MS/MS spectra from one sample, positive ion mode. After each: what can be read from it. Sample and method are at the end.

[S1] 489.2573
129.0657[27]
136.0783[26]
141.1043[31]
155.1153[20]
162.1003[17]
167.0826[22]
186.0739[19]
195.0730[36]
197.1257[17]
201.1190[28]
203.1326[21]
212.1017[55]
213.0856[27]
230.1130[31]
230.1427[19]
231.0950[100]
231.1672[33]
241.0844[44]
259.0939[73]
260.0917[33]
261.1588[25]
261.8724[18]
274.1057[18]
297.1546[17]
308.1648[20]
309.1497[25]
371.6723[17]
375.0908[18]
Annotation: Tentative composition C21H37N4O9+. This scan alone may not settle the call. Observed at 2.8 min.

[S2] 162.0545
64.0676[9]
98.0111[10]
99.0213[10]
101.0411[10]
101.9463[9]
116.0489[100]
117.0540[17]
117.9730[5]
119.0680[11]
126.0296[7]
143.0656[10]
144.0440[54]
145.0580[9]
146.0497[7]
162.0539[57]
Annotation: C9H8NO2+; most likely C9H7NO2 as [M+H]+. No structure assigned. This scan alone may not settle the call. Observed at 2.9 min.
Possible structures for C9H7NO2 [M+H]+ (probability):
2,4-Quinolinediol, Oc1cc(O)c2ccccc2n1 (23%)
3-(hydroxymethyl)indol-2-one, O=C1N=c2ccccc2=C1CO (4%)
none of these (73%)

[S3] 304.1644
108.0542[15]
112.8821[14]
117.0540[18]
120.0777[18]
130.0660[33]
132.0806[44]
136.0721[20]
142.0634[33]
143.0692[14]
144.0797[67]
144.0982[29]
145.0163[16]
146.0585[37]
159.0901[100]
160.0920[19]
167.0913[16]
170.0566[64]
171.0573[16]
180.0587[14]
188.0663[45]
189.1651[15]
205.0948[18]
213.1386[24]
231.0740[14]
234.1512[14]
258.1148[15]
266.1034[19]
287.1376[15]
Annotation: C16H22N3O3+; most likely C16H21N3O3 as [M+H]+. No structure assigned. Observed at 2.9 min.

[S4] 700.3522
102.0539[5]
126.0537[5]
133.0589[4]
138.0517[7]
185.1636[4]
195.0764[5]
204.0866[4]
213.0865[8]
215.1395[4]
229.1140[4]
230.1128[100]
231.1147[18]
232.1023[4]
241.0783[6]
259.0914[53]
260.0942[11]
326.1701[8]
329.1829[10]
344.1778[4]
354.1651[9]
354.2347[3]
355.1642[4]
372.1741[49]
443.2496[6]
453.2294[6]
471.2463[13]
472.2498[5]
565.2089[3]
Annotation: Peaks explained: 471.2463 C26H35N2O6+, 329.1829 C19H25N2O3+, 195.0764 C9H11N2O3+, 185.1636 C10H21N2O+, 126.0537 C6H8NO2+, 102.0539 C4H8NO2+. Tentatively CCC(C)C(NC(=O)C(CCC(=O)O)NC(=O)C(N)CCC(=O)O)C(=O)NC(C(=O)N1CCCC1C(=O)NC(CC(N)=O)C(=O)O)C(C)C or a related isomer (C30H49N7O12, [M+H]+). Observed at 2.9 min.
Possible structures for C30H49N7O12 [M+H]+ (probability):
CCC(C)C(NC(=O)C(CCC(=O)O)NC(=O)C(N)CCC(=O)O)C(=O)NC(C(=O)N1CCCC1C(=O)NC(CC(N)=O)C(=O)O)C(C)C (33%)
none of these (67%)

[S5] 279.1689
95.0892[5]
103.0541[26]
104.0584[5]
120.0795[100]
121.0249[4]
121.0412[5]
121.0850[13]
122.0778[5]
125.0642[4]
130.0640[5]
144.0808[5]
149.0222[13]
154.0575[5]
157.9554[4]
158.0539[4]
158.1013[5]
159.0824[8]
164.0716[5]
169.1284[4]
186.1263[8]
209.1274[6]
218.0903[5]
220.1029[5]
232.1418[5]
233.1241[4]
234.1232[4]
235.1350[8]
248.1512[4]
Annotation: C15H23N2O3+; most likely C15H22N2O3 as [M+H]+. No structure assigned. Class: Carboxylic acids and derivatives. Observed at 3.0 min.

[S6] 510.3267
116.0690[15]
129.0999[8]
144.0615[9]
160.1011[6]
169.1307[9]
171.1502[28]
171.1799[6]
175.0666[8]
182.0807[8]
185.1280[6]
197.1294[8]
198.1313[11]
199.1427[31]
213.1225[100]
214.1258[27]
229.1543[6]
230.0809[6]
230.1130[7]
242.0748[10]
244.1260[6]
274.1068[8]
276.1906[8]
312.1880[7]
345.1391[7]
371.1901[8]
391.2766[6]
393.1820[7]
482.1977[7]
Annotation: Tentatively CC(C)C(N)C(=O)NC(C(=O)NC(C(=O)N1CCCC1C(=O)N1CCCC1C(=O)O)C(C)C)C(C)C or a related isomer (C25H43N5O6, [M+H]+). This scan alone may not settle the call. Observed at 3.0 min.
Possible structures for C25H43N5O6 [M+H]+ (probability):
CC(C)C(N)C(=O)NC(C(=O)NC(C(=O)N1CCCC1C(=O)N1CCCC1C(=O)O)C(C)C)C(C)C (69%)
none of these (31%)

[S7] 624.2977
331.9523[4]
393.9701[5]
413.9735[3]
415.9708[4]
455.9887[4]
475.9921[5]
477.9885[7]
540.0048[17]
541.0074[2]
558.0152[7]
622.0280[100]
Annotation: Tentative composition C25H43N7NaO10+. Another ion of the same compound would help confirm this. Some main peaks are unassigned, so the spectrum may be mixed. Observed at 3.1 min.

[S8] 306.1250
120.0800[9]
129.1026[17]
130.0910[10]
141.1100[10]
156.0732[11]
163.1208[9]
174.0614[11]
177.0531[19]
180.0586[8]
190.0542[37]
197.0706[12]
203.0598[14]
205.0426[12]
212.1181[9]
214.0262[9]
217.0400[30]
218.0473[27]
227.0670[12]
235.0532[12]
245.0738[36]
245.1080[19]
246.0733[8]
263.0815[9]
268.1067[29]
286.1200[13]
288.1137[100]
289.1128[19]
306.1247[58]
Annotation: Tentative composition C15H17FN3O3+. Observed at 3.1 min.
Possible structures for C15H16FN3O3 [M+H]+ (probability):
Cn1cc(C(=O)O)c(=O)c2cc(F)c(N3CCNCC3)cc21 (46%)
none of these (54%)

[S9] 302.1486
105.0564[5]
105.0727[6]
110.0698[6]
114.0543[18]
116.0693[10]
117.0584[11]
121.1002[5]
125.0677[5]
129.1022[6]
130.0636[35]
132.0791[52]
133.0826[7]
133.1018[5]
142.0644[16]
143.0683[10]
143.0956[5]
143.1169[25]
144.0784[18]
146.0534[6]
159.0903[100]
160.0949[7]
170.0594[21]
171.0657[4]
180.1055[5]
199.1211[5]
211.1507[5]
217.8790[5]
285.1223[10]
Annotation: [M+H]+ of C16H19N3O3; probably trp-pro, NC(Cc1c[nH]c2ccccc12)C(=O)N1CCCC1C(=O)O or a near isomer. Class: Carboxylic acids and derivatives. Observed at 3.2 min.
Possible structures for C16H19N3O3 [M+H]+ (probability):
trp-pro, NC(Cc1c[nH]c2ccccc12)C(=O)N1CCCC1C(=O)O (79%)
none of these (21%)

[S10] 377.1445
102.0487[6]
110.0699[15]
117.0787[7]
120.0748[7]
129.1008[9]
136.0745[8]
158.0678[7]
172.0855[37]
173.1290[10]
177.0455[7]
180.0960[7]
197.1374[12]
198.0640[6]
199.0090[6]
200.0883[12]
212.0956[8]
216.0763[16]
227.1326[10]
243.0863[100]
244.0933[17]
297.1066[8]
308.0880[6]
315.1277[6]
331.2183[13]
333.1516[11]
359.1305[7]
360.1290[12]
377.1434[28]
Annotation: Main product ions: 216.0763 C11H10N3O2+, 197.1374 C9H17N4O+, 172.0855 C10H10N3+, 110.0699 C5H8N3+. Tentatively Riboflavin, Cc1cc2nc3c(=O)[nH]c(=O)nc-3n(CC(O)C(O)C(O)CO)c2cc1C (C17H20N4O6, [M+H]+). Class: Pteridines and derivatives. Observed at 3.2 min.
Possible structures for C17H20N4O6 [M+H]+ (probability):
Riboflavin, Cc1cc2nc3c(=O)[nH]c(=O)nc-3n(CC(O)C(O)C(O)CO)c2cc1C (70%)
Cc1cc2nc(-c3nnco3)c(=O)n(CC(O)C(O)C(O)CO)c2cc1C (6%)
Cc1cc2nc3[nH]c(=O)n(CC(O)C(O)C(O)CO)c(=O)c3nc2cc1C (5%)
Cc1cccc2c1nc1c(=O)n(C)c(=O)nc-1n2CC(O)C(O)C(O)CO (3%)
none of these (16%)

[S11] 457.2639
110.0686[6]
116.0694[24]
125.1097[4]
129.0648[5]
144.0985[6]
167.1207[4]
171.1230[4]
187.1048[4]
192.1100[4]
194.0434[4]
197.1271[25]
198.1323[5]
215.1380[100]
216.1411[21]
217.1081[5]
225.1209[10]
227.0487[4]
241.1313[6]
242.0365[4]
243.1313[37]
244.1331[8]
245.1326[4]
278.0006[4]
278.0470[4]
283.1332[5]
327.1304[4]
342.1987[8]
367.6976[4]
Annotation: C21H37N4O7+; most likely C21H36N4O7 as [M+H]+. No structure assigned. This scan alone may not settle the call. Observed at 3.2 min.

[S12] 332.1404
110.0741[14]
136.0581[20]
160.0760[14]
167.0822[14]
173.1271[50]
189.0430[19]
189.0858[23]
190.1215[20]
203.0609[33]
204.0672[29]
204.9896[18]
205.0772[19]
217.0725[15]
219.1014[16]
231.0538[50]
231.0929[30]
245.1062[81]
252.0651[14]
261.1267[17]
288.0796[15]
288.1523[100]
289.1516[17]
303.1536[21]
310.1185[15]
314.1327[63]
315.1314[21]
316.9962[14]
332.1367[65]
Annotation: C17H19FN3O3+; most likely C17H18FN3O3 as [M+H]+. No structure assigned. Observed at 3.3 min.

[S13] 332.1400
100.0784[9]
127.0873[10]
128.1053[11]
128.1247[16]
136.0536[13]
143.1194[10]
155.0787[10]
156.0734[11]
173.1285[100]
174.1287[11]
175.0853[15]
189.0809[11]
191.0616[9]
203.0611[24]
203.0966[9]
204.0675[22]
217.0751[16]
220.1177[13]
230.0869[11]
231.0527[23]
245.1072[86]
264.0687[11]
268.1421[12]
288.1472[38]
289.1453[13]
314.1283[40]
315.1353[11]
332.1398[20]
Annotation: Main product ions: 314.1283 C17H17FN3O2+, 288.1472 C16H19FN3O+. C17H19FN3O3+; most likely C17H18FN3O3 as [M+H]+. No structure assigned. Observed at 3.3 min.

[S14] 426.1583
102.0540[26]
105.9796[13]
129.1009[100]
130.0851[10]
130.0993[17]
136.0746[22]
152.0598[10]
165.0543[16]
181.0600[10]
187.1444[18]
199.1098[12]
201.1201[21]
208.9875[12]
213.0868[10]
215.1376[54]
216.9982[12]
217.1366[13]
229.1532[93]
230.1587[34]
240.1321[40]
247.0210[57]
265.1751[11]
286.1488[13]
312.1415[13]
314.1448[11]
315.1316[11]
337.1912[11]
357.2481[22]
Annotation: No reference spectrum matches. Formula: undetermined. Neutral losses: C12H20O10 to 102.0540. Small ions: 102.0540 C4H8NO2+. Observed at 3.3 min.

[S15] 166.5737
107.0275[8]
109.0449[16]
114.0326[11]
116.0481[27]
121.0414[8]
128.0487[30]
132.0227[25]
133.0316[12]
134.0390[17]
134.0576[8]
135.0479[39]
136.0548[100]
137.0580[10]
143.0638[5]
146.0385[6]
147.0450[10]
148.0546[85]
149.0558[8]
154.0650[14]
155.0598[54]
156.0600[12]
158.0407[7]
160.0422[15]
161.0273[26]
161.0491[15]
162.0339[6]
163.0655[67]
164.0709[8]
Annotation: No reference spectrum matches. Formula: undetermined. Observed at 3.4 min.

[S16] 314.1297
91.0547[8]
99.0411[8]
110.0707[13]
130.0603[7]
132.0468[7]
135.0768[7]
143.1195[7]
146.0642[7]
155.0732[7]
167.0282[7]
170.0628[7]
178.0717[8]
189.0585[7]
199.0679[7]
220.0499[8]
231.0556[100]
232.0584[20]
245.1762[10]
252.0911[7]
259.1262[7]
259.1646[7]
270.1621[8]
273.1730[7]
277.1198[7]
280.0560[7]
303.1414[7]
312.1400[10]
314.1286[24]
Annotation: The ion is C17H17FN3O2+. Another ion of the same compound would help confirm this. Observed at 3.4 min.

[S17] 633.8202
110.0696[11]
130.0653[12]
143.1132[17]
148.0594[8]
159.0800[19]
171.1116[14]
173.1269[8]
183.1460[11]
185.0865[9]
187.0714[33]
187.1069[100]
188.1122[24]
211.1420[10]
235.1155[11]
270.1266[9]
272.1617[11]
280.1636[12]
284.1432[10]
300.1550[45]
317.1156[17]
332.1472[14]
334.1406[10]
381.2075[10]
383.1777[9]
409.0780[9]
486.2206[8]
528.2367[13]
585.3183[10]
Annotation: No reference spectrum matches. Formula: undetermined. Small ions: 130.0653 C9H8N+. Observed at 3.5 min.

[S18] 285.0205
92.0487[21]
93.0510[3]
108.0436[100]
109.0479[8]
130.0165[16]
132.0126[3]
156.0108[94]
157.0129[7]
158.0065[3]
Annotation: [M+H]+ of C10H9ClN4O2S, probably Sulfachloropyridazine, Nc1ccc(S(=O)(=O)Nc2ccc(Cl)nn2)cc1. Observed at 3.5 min.
Possible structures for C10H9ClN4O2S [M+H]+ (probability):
Sulfachloropyridazine, Nc1ccc(S(=O)(=O)Nc2ccc(Cl)nn2)cc1 (90%)
Sulfaclozine, Nc1ccc(S(=O)(=O)Nc2cncc(Cl)n2)cc1 (4%)
none of these (6%)

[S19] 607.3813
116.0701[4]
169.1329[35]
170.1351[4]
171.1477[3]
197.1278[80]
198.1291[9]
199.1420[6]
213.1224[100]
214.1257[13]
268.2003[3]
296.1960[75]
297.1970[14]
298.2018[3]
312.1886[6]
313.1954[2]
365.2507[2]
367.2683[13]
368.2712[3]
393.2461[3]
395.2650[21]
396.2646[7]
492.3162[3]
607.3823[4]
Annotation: Tentatively CC(C)C(NC(=O)C1CCCN1)C(=O)NC(C(=O)NC(C(=O)N1CCCC1C(=O)N1CCCC1C(=O)O)C(C)C)C(C)C or a related isomer (C30H50N6O7, [M+H]+). Observed at 3.6 min.
Possible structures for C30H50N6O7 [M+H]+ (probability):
CC(C)C(NC(=O)C1CCCN1)C(=O)NC(C(=O)NC(C(=O)N1CCCC1C(=O)N1CCCC1C(=O)O)C(C)C)C(C)C (64%)
CC(C)C(N)C(=O)N1CCCC1C(=O)NC(C(=O)NC(C(=O)N1CCCC1C(=O)N1CCCC1C(=O)O)C(C)C)C(C)C (in silico) (4%)
none of these (32%)

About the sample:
The study covers: Homo sapiens, Rattus norvegicus
Mass spectrometer: maXis
Preparation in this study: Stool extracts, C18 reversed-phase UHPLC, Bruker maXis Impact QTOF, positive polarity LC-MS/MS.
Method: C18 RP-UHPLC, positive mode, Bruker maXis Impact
Material: stool
Project: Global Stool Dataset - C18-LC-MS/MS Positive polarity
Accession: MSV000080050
